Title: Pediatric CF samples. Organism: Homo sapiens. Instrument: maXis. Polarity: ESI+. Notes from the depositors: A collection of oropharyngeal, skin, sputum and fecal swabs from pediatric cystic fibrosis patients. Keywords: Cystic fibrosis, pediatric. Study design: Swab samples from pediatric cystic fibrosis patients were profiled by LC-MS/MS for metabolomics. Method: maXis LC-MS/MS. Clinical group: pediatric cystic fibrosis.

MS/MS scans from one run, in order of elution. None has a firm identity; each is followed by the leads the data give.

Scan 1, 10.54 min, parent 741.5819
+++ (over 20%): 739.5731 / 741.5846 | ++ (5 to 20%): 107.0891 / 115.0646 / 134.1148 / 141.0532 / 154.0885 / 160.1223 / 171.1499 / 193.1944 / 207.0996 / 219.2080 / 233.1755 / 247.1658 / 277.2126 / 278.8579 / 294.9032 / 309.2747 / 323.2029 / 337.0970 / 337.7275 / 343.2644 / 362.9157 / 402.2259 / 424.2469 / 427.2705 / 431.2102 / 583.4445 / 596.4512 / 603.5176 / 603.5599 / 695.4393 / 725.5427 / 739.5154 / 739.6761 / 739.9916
Ion formula probably C40H83N2NaO6P+. Another ion of the same compound would help confirm this.

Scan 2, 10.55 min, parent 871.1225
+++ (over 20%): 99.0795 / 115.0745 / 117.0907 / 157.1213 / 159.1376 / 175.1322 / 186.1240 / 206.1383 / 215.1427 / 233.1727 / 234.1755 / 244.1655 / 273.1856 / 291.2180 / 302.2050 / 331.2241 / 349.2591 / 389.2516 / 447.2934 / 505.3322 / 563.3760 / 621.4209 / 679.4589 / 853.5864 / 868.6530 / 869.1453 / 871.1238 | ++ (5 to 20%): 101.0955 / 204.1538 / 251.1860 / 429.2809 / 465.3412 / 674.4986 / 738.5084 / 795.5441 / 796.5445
Small ions: 159.1376 C9H19O2+, 117.0907 C6H13O2+.

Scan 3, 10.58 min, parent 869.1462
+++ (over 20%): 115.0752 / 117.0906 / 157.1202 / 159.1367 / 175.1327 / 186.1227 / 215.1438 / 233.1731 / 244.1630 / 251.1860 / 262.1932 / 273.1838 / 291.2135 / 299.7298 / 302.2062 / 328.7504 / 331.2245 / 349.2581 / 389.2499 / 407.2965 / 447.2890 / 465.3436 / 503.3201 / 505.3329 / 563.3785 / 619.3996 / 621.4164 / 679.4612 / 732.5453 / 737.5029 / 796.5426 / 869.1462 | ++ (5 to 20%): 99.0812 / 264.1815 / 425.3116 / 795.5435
Small ions: 117.0906 C6H13O2+, 115.0752 C6H11O2+.

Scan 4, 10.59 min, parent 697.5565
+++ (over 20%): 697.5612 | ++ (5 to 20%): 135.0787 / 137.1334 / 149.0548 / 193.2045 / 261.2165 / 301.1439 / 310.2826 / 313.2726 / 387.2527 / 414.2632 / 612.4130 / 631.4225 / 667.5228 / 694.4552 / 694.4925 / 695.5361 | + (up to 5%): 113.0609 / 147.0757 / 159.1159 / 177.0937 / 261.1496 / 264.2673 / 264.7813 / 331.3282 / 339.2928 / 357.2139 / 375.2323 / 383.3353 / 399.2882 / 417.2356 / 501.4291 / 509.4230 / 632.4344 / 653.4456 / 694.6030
Small ions: 159.1159 C12H15+, 147.0757 C5H11N2O3+.

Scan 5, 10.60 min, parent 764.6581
+++ (over 20%): 283.2613 [C18H35O2+] | ++ (5 to 20%): 284.2691 / 764.6583 [C43H90NO9+ (precursor)] | + (up to 5%): 133.0858 / 177.1111 / 183.2053 / 184.0703 / 285.2628 / 762.5706
[M+NH4]+ of C43H86O9; a weak lead is CCCCCCCCCCCCCCCC(=O)OCCOCCOCCOCCOCCOCCOCCOCCCCCCCCCCCCC or something close to it.
Ranked candidates for C43H86O9 [M+NH4]+: CCCCCCCCCCCCCCCC(=O)OCCOCCOCCOCCOCCOCCOCCOCCCCCCCCCCCCC (0.51) | none of these (0.49)

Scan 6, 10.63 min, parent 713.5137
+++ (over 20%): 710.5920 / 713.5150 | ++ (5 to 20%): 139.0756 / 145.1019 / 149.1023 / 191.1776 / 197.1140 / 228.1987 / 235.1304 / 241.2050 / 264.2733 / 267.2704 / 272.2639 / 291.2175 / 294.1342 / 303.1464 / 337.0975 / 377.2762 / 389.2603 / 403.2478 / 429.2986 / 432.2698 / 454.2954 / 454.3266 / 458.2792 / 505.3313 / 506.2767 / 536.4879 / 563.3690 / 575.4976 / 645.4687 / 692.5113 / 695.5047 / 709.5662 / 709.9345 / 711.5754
Ion formula probably C38H74NaO10+. Another ion of the same compound would help confirm this.

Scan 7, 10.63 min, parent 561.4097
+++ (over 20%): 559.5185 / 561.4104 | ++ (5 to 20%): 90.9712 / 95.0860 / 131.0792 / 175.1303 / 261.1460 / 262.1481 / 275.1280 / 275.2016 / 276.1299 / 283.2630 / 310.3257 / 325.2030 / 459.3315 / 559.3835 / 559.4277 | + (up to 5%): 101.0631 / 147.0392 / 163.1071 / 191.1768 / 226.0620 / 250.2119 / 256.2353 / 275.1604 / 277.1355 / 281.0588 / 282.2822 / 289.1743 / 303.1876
Ion formula probably C34H57O6+. A better scan would help confirm this.

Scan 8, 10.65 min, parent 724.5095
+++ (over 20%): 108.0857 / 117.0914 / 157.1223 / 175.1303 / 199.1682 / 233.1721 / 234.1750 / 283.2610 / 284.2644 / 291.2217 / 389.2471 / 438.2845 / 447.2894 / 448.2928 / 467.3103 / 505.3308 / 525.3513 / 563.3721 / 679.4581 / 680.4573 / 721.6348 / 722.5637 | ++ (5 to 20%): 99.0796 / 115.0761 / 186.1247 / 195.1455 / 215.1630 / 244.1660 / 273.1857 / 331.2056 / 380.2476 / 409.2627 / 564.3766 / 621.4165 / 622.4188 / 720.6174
Small ions: 157.1223 C9H17O2+, 117.0914 C6H13O2+.
